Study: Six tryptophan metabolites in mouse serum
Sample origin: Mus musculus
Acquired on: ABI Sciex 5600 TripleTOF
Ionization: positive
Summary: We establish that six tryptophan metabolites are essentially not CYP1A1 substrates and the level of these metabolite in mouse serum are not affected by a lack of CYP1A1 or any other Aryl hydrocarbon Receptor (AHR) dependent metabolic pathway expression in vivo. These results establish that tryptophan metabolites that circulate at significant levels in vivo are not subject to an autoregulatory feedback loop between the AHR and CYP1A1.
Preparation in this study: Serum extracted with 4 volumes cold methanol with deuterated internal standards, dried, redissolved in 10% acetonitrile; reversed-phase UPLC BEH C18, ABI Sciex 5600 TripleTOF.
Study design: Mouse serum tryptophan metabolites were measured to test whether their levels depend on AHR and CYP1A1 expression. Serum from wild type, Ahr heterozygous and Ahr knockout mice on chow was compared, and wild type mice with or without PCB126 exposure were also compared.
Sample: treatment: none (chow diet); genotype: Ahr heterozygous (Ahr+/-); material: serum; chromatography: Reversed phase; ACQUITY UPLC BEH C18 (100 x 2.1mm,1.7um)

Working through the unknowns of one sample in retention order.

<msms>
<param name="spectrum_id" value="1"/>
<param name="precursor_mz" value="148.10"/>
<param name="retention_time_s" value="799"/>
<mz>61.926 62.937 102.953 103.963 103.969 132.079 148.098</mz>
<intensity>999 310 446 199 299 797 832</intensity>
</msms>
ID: Reads as inorganic or metal-containing ion. (p = 0.80)

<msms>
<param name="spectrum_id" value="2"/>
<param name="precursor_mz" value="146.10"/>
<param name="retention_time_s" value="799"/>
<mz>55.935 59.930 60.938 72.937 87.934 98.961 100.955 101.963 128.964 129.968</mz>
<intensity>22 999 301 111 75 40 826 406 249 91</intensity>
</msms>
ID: Reads as inorganic or metal-containing ion. (p = 0.80)

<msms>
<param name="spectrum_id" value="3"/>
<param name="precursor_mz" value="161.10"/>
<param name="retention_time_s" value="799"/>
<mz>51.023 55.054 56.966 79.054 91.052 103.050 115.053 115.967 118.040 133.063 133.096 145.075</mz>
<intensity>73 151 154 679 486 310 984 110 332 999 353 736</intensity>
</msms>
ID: Low-mass fragments fit 55.054 C4H7+.

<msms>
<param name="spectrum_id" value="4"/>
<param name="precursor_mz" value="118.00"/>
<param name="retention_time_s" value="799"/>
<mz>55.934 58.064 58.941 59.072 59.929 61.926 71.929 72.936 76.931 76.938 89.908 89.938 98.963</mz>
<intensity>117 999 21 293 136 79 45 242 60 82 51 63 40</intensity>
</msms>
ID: Reads as inorganic or metal-containing ion. This scan alone may not settle the call. (p = 0.78)

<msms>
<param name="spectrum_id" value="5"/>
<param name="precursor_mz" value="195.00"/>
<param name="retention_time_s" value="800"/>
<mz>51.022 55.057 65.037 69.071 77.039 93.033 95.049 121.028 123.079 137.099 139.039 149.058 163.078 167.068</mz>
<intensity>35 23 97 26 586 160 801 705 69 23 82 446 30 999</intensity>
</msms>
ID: Not annotated.

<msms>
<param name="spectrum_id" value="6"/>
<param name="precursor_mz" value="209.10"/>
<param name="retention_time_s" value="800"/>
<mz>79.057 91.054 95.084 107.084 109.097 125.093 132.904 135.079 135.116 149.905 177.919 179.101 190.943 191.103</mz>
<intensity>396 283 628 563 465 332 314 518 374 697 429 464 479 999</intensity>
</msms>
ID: Reads as inorganic or metal-containing ion. This scan alone may not settle the call. (p = 0.78)

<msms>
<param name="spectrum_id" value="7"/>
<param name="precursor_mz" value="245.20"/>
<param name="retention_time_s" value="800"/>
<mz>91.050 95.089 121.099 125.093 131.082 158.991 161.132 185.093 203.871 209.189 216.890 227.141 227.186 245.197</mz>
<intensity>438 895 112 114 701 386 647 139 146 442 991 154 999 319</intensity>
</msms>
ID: Reads as inorganic or metal-containing ion. This scan alone may not settle the call. (p = 0.78)

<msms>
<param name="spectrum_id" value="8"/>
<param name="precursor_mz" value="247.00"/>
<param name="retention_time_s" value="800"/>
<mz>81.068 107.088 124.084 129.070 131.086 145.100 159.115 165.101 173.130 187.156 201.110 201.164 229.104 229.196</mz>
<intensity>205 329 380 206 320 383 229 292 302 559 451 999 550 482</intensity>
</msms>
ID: Reads as inorganic or metal-containing ion. This scan alone may not settle the call. (p = 0.78)

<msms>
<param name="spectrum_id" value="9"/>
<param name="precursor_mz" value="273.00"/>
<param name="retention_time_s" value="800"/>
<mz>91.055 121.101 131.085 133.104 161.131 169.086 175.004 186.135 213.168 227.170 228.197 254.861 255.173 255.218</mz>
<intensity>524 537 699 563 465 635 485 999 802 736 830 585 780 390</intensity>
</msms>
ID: Reads as inorganic or metal-containing ion. This scan alone may not settle the call. (p = 0.78)

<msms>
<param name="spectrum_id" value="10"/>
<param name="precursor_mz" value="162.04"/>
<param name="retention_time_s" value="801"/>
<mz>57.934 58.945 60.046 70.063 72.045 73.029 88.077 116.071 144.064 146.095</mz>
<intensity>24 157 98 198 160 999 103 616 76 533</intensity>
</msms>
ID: Low-mass fragments fit 73.029 C3H5O2+.

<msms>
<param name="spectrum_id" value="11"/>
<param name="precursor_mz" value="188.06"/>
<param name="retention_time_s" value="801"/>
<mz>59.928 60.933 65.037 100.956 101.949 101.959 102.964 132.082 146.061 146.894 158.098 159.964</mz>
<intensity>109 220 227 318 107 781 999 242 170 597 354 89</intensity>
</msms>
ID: Reads as inorganic or metal-containing ion. (p = 0.80)

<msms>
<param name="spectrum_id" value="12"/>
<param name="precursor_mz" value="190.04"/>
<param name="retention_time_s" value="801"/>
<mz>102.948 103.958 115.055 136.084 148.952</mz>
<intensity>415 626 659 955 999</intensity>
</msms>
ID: Reads as inorganic or metal-containing ion. This scan alone may not settle the call. (p = 0.78)

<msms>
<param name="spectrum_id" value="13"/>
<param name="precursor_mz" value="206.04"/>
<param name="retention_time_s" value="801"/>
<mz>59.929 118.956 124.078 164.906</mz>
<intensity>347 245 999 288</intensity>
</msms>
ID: Reads as inorganic or metal-containing ion. This scan alone may not settle the call. (p = 0.78)

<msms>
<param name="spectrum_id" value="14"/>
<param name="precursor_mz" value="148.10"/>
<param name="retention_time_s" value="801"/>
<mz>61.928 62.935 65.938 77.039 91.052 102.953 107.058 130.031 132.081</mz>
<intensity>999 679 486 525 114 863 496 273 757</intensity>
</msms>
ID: Reads as inorganic or metal-containing ion. This scan alone may not settle the call. (p = 0.78)

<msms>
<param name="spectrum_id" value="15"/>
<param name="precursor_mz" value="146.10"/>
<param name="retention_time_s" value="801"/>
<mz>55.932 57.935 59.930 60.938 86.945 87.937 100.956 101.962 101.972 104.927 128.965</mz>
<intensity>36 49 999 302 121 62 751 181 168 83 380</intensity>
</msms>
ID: Reads as inorganic or metal-containing ion. (p = 0.80)
